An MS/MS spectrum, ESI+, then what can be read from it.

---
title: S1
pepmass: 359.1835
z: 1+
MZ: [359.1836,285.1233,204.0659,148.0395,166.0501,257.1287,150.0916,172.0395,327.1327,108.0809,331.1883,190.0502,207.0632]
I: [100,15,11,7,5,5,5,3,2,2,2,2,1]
Composition C19H28NaO5+; not identified further. Another ion of the same compound would help confirm this. Elutes at 7.2 min.

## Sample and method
Organism or sample type: Pseudo-nitzschia hasleana
Instrument: Q-Exactive
Run details: extract: unfiltered; material: culture dissolved organic matter
Title: Pseudonitzschia Metabolomes
MassIVE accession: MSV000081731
